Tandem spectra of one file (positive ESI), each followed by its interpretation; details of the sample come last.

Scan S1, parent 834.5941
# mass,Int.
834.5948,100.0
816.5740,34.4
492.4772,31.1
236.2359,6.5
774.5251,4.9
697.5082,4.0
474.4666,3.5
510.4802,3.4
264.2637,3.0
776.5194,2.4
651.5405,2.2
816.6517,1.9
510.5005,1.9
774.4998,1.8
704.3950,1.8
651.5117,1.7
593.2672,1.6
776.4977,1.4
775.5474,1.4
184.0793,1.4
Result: Ion formula C44H84NO13+; adduct and structure open. Likely class: Sphingolipids. RT 316 s.
Fragment ions: 236.2359: C16H30N+ | 474.4666: C32H60NO+ | 492.4772: C32H62NO2+ | 651.5405: C36H75O9+ | 697.5082: C36H73O12+ | 776.5194: C40H74NO13+ (C4H10 lost) | 834.5948: C44H84NO13+ (precursor)

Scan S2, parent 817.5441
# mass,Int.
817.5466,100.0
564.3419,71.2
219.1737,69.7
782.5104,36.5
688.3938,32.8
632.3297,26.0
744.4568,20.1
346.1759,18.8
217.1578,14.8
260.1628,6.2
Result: Ion C48H73N4O7+, likely [M+NH4]+ of C48H69N3O7; structure open. Likely class: Benzene and substituted derivatives. RT 318 s.
Candidates for C48H69N3O7 [M+NH4]+, with the chance of each: CC(C)(C)c1cc(Cn2c(=O)n(Cc3cc(C(C)(C)C)c(O)c(C(C)(C)C)c3)c(=O)n(C(O)c3cc(C(C)(C)C)c(O)c(C(C)(C)C)c3)c2=O)cc(C(C)(C)C)c1O (in silico) (0.12) | CC(C)(C)c1cc(Cn2c(=O)n(Cc3cc(C(C)(C)C)c(O)c(C(C)(C)C)c3)c(=O)n(Cc3cc(C(C)(C)C)c(O)c(C(C)(C)CO)c3)c2=O)cc(C(C)(C)C)c1O (in silico) (0.04) | not listed (0.84)
Fragment ions: 217.1578: C15H21O+ | 219.1737: C15H23O+ | 346.1759: C18H24N3O4+ | 564.3419: C33H46N3O5+ | 632.3297: C36H46N3O7+ | 688.3938: C40H54N3O7+ | 744.4568: C44H62N3O7+ (C4H11N lost) | 782.5104: C48H68N3O6+ (H2O + NH3 lost) | 817.5466: C48H73N4O7+ (precursor)

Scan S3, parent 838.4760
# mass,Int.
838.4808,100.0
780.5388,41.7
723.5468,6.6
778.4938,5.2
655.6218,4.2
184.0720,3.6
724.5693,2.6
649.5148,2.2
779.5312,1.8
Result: Ion formula probably C48H69KN3O7+. This ion alone may not settle the call. RT 321 s.

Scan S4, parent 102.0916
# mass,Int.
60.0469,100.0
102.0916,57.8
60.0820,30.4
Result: Ion formula probably C5H12NO+. RT 322 s.

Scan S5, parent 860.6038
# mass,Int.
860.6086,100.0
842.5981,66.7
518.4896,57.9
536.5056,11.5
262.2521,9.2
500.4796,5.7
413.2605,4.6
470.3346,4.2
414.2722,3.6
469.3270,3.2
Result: A weak lead: Hex2Cer 34:2;O2, C46H85NO13, [M+H]+. RT 323 s.
Fragment ions: 262.2521: C18H32N+ | 414.2722: C18H40NO9+ | 469.3270: C30H45O4+ | 470.3346: C22H48NO9+ | 500.4796: C34H62NO+ | 518.4896: C34H64NO2+ | 536.5056: C34H66NO3+ | 842.5981: C46H84NO12+ (H2O lost) | 860.6086: C46H86NO13+ (precursor)

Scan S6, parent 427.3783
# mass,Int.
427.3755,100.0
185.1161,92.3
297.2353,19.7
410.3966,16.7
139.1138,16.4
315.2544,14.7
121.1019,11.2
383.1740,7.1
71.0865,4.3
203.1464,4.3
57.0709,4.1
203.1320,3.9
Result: Ion formula probably C26H51O4+. Likely class: Fatty Acyls. A better scan would help confirm this. RT 333 s.
Candidates for C26H50O4 [M+H]+, with the chance of each: Dioctyl sebacate, CCCCCCCCOC(=O)CCCCCCCCC(=O)OCCCCCCCC (0.07) | bis (2ethylhexyl) sebacate, CCCCC(CC)COC(=O)CCCCCCCCC(=O)OCC(CC)CCCC (0.03) | not listed (0.90)
Fragment ions: 57.0709: C4H9+ | 71.0865: C5H11+ | 121.1019: C9H13+ | 185.1161: C10H17O3+ | 315.2544: C18H35O4+ | 427.3755: C26H51O4+ (precursor)

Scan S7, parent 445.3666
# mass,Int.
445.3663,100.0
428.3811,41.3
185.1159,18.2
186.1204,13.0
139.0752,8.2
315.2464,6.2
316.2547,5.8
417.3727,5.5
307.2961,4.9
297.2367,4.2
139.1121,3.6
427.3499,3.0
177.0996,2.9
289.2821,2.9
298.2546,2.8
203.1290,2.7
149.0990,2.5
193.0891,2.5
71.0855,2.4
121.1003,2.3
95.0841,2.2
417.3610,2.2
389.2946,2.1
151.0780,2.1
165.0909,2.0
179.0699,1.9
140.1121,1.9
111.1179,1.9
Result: Ion formula probably C29H49O3+. This spectrum alone may not be enough to confirm it. RT 335 s.

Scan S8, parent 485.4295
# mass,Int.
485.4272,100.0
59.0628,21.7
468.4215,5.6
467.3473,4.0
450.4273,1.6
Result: Ion formula C28H57N2O4+; adduct and structure open. This ion alone may not settle the call. RT 335 s.

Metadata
Organism: Homo sapiens
Treatment: subcutaneous leptin
Clinical group: fatty liver disease (NAFLD)
Time: 12 months
Method: positive mode QTOF
Material: serum
Study: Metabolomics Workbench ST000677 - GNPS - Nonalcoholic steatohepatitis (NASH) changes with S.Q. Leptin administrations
Keywords: Metabolomics Workbench, ST000677, MS analysis
